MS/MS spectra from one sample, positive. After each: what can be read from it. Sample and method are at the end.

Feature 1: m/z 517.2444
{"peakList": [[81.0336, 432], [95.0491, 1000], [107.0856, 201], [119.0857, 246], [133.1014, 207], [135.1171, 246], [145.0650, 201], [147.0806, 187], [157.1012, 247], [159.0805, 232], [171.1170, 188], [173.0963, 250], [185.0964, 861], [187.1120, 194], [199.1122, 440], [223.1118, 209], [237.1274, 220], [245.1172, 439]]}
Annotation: C28H37O9+; most likely C28H36O9 as [M+H]+. No structure assigned. tR 242 s.
Annotated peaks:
  81.0336 C5H5O+
  95.0491 C6H7O+
  107.0856 C8H11+
  119.0857 C9H11+
  133.1014 C10H13+
  135.1171 C10H15+
  145.0650 C10H9O+
  147.0806 C10H11O+
  157.1012 C12H13+
  159.0805 C11H11O+
  171.1170 C13H15+
  173.0963 C12H13O+
  185.0964 C13H13O+
  187.1120 C13H15O+
  199.1122 C14H15O+
  223.1118 C16H15O+
  237.1274 C17H17O+
  245.1172 C15H17O3+

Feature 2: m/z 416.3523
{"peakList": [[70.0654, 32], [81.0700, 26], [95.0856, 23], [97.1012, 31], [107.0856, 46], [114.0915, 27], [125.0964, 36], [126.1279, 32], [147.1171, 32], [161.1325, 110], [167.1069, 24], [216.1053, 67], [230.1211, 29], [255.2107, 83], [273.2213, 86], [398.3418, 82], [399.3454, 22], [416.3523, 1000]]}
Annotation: [M+H]+ of C27H45NO2, probably Tomatidine, CC1CCC2(NC1)OC1CC3C4CCC5CC(O)CCC5(C)C4CCC3(C)C1C2C. Class: Steroids and steroid derivatives. tR 243 s.
Annotated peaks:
  70.0654 C4H8N+
  81.0700 C6H9+
  95.0856 C7H11+
  97.1012 C7H13+
  107.0856 C8H11+
  114.0915 C6H12NO+
  125.0964 C8H13O+
  126.1279 C8H16N+
  147.1171 C11H15+
  161.1325 C12H17+
  167.1069 C10H15O2+
  255.2107 C19H27+ (C8H19NO2 lost)
  273.2213 C19H29O+ (C8H17NO lost)
  398.3418 C27H44NO+ (H2O lost)
  416.3523 precursor
Ranked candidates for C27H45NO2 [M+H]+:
  Tomatidine, CC1CCC2(NC1)OC1CC3C4CCC5CC(O)CCC5(C)C4CCC3(C)C1C2C 79%
  not listed 21%

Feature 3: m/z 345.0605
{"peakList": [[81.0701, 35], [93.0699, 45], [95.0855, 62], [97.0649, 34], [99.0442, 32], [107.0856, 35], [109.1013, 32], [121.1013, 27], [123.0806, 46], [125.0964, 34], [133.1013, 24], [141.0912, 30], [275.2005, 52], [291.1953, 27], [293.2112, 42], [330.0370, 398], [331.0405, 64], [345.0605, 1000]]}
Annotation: C17H13O8+; most likely C17H12O8 as [M+H]+. No structure assigned. tR 243 s.
Annotated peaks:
  99.0442 C5H7O2+
  330.0370 C16H10O8+•
  345.0605 precursor

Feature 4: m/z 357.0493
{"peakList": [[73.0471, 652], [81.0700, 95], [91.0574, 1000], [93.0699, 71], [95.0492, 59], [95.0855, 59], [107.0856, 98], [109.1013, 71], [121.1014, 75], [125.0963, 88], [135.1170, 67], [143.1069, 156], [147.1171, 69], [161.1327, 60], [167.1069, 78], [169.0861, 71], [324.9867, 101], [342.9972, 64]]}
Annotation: Fragments with one fitting formula: 147.1171 C11H15+, 143.1069 C8H15O2+, 135.1170 C10H15+, 125.0963 C8H13O+, 121.1014 C9H13+, 109.1013 C8H13+, 107.0856 C8H11+, 95.0855 C7H11+, 95.0492 C6H7O+, 93.0699 C7H9+, 81.0700 C6H9+. tR 244 s.

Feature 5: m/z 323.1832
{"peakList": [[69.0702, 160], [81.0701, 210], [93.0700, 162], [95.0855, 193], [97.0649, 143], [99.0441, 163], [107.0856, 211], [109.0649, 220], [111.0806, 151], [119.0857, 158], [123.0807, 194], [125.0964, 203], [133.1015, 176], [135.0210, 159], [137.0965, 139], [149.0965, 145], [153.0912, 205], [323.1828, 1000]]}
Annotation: C16H28NaO5+; most likely C16H28O5 as [M+Na]+. No structure assigned. Another ion of the same compound would help confirm this. tR 244 s.
Annotated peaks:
  69.0702 C5H9+
  81.0701 C6H9+
  93.0700 C7H9+
  95.0855 C7H11+
  97.0649 C6H9O+
  99.0441 C5H7O2+
  107.0856 C8H11+
  109.0649 C7H9O+
  111.0806 C7H11O+
  119.0857 C9H11+
  123.0807 C8H11O+
  125.0964 C8H13O+ (C8H15NaO4 lost)
  133.1015 C10H13+ (C6H15NaO5 lost)
  137.0965 C9H13O+ (C7H15NaO4 lost)
  149.0965 C10H13O+ (C6H15NaO4 lost)
  153.0912 C9H13O2+ (C7H15NaO3 lost)
  323.1828 precursor

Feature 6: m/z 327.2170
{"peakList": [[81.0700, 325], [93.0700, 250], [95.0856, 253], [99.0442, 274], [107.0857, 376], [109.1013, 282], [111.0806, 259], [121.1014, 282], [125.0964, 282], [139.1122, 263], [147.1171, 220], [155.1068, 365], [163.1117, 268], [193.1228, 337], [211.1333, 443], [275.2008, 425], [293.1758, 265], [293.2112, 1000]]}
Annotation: Ion formula C18H31O5+; adduct and structure open. tR 245 s.
Annotated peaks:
  81.0700 C6H9+
  93.0700 C7H9+
  95.0856 C7H11+
  99.0442 C5H7O2+
  107.0857 C8H11+
  109.1013 C8H13+
  111.0806 C7H11O+
  121.1014 C9H13+
  125.0964 C8H13O+
  139.1122 C9H15O+ (C9H16O4 lost)
  147.1171 C11H15+ (C7H16O5 lost)
  155.1068 C9H15O2+ (C9H16O3 lost)
  163.1117 C11H15O+ (C7H16O4 lost)
  193.1228 C12H17O2+ (C6H14O3 lost)
  211.1333 C12H19O3+ (C6H12O2 lost)
  293.1758 C17H25O4+ (CH6O lost)

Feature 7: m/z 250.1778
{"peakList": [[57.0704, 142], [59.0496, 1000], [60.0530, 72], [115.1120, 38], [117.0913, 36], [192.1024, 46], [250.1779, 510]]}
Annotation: [M+Na]+ of C13H25NO2; a weak lead is 13-aminotridec-8-enoic acid, NCCCCC=CCCCCCCC(=O)O or something close to it. Class: Fatty Acyls. Another ion of the same compound would help confirm this. tR 246 s.
Annotated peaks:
  57.0704 C4H9+ (C9H16NNaO2 lost)
  59.0496 C3H7O+ (C10H18NNaO lost)
  250.1779 precursor

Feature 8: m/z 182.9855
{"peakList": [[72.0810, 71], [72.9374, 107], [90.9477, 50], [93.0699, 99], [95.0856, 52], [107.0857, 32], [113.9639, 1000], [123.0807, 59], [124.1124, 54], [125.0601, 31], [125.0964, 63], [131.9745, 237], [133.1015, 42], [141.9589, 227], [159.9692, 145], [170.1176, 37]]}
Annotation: Likely inorganic or metal-containing ion. tR 247 s.

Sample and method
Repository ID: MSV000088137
